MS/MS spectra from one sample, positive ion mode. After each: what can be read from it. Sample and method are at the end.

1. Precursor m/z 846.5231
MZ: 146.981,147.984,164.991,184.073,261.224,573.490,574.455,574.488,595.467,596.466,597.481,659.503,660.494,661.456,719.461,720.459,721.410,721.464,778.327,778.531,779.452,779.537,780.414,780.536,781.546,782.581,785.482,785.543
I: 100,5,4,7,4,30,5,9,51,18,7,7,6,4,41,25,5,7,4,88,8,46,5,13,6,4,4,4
ion: C2H5NaO4P+,-,C2H7NaO5P+,-,-,C37H65O4+,-,-,-,-,-,-,-,-,-,-,C39H62O10P+,-,-,-,-,-,-,-,-,-,-,-
ID: Ion formula probably C45H78NNaO10P+. This ion alone may not settle the call. Confidence 0.71. It comes off at 10.2 min.

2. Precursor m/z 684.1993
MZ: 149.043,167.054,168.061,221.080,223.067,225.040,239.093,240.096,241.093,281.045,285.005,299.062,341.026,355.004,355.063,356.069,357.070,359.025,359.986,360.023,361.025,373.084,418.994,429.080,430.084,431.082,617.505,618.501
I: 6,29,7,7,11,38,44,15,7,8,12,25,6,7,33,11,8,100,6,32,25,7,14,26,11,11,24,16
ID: Likely siloxane background ion. Confidence 0.95. It comes off at 10.4 min.

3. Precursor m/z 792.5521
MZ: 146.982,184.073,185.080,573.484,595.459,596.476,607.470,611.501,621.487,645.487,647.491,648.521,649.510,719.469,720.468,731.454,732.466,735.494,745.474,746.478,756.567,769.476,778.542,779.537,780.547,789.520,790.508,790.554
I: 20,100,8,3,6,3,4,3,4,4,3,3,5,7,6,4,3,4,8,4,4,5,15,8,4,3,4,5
ion: C4H4O4P+,C5H15NO4P+,C9H13O4+,-,-,-,-,-,-,-,-,-,-,C41H68O8P+ (loss of C4H11N),-,-,-,-,-,-,-,-,C44H77NO8P+ (loss of CH2),-,-,-,-,-
ID: Ion C45H79NO8P+, likely [M+H]+ of C45H78NO8P; structure open. Likely class: Glycerophospholipids. Confidence 0.77. It comes off at 9.8 min.

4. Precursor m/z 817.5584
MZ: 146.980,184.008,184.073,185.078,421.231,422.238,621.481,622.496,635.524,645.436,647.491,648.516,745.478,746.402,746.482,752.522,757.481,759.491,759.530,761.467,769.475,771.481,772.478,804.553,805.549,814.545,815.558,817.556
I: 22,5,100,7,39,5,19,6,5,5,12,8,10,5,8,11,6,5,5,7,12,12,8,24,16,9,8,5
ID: Ion formula probably C47H79NO8P+. It comes off at 10.3 min.

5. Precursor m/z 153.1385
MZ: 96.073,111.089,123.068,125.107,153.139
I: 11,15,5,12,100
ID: Ion formula probably C9H17N2+. It comes off at 10.1 min.

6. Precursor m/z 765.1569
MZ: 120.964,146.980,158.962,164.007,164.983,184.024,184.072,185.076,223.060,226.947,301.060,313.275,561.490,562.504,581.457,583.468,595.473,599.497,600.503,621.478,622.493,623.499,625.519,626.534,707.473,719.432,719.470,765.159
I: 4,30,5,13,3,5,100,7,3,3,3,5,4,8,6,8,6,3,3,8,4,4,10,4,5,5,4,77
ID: Likely siloxane background ion. This scan alone may not settle the call. Confidence 0.93. It comes off at 9.6 min.

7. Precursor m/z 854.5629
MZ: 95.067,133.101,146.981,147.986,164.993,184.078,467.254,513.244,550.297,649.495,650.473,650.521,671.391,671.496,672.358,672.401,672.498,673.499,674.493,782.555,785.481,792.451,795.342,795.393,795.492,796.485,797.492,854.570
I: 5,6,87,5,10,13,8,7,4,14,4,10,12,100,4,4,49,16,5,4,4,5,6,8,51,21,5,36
ion: -,C10H13+,C2H5NaO4P+,-,-,-,-,-,-,-,-,-,-,-,C35H56NNaO8P+,-,-,-,-,-,-,-,-,-,C45H73NaO8P+ (loss of C3H9N),C44H72NNaO8P+ (loss of C4H10),-,precursor
ID: Ion C48H82NNaO8P+, likely [M+Na]+ of C48H82NO8P; structure open. Confidence 0.80. It comes off at 9.8 min.

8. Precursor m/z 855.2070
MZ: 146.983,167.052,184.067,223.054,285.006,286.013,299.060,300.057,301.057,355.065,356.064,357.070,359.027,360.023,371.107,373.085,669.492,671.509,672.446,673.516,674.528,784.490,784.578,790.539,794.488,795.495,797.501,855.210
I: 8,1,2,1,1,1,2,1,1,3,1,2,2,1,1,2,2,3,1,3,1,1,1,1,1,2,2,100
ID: Ion formula probably C42H40NaO18+. This scan alone may not settle the call. It comes off at 9.4 min.

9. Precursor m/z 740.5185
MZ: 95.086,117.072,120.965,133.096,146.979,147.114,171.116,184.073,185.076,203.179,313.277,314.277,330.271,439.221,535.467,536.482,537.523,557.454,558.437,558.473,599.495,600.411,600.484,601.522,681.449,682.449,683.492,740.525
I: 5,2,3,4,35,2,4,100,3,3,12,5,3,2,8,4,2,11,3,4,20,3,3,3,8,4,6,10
ion: C7H11+,-,-,-,-,-,-,C5H15NO4P+,-,-,-,-,-,-,-,-,-,C36H61O4+,-,-,-,-,-,-,C38H66O8P+ (loss of C3H9N),-,C39H72O7P+ (loss of C2H3NO),precursor
ID: Ion formula probably C41H75NO8P+. Confidence 0.78. It comes off at 9.7 min.

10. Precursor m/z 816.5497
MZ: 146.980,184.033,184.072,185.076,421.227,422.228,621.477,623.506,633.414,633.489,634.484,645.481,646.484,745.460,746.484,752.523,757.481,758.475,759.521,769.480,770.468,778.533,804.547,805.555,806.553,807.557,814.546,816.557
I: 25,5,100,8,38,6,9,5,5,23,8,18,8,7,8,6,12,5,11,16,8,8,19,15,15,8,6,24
ion: -,-,C5H15NO4P+,-,-,-,-,C41H67O4+,-,-,-,-,-,-,C46H69NO5P+ (loss of CH10O3),C42H75NO8P+ (loss of C5H4),C44H70O8P+ (loss of C3H9N),C43H69NO8P+ (loss of C4H10),-,-,-,C44H77NO8P+ (loss of C3H2),-,-,-,-,-,precursor
ID: Ion formula probably C47H79NO8P+. It comes off at 9.8 min.

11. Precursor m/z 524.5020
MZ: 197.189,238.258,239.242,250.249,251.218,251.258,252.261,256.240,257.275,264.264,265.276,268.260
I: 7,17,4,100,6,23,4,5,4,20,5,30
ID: The ion is C33H66NO3+. This scan alone may not settle the call. Much of the strong signal is not assigned to this ion. It comes off at 9.2 min.

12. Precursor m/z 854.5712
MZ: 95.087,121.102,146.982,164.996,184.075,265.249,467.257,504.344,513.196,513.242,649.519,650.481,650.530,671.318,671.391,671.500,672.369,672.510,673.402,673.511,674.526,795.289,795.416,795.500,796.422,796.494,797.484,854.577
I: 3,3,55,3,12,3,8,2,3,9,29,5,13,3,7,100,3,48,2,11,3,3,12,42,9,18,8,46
ion: -,-,-,-,C12H10NO+,-,-,-,-,-,-,-,-,-,-,-,-,-,-,-,-,-,-,-,-,-,-,-
ID: Ion C48H82NNaO8P+, likely [M+Na]+ of C48H82NO8P; structure open. Likely class: Glycerophospholipids. Confidence 0.71. It comes off at 9.9 min.

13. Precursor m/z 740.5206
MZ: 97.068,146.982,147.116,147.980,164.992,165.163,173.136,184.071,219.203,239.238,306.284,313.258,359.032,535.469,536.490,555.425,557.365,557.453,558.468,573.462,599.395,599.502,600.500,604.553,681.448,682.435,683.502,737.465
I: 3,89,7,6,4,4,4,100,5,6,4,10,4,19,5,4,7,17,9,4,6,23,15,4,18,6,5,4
ion: -,C4H4O4P+,C11H15+,C3H3NO4P+,-,C12H21+,-,C5H15NO4P+,-,C16H31O+,-,-,-,C34H63O4+,-,-,-,C36H61O4+,-,-,-,C39H67O4+,C38H66NO4+,-,C38H66O8P+ (loss of C3H9N),C37H65NO8P+ (loss of C4H10),C39H72O7P+ (loss of C2H3NO),-
ID: Ion formula probably C41H75NO8P+. Confidence 0.84. It comes off at 9.6 min.

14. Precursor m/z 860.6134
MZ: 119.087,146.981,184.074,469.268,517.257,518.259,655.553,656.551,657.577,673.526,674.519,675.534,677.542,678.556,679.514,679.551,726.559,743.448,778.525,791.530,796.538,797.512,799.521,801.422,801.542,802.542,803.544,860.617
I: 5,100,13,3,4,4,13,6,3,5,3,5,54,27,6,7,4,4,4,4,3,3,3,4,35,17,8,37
ion: -,-,-,-,-,-,-,-,-,C42H74O4P+,-,-,-,-,-,-,-,-,-,-,-,-,-,-,C47H78O8P+ (loss of C3H9N),C46H77NO8P+ (loss of C4H10),-,precursor
ID: Ion formula probably C50H87NO8P+. Likely class: Glycerophospholipids. Confidence 0.76. It comes off at 9.1 min.

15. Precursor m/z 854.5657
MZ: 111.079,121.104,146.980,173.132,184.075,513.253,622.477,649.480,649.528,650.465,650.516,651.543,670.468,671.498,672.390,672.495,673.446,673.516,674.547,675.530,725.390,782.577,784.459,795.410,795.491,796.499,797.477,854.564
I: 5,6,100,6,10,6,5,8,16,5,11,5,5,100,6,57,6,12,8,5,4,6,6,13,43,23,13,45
ion: C7H11O+,-,C2H5NaO4P+,C13H17+,C12H10NO+,C24H43NaO8P+,-,-,-,-,-,-,-,-,-,-,-,-,-,-,-,-,-,-,C45H73NaO8P+ (loss of C3H9N),-,-,precursor
ID: Ion C48H82NNaO8P+, likely [M+Na]+ of C48H82NO8P; structure open. Confidence 0.78. It comes off at 9.8 min.

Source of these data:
Source given for the study: animalia
Mass spectrometer: maXis
Preparation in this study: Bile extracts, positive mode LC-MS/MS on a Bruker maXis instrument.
Material: bile
Method: positive mode LC-MS/MS, maXis
Dataset: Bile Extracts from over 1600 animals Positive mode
Tags: Bile Acids, Animals, Bile Salts
MassIVE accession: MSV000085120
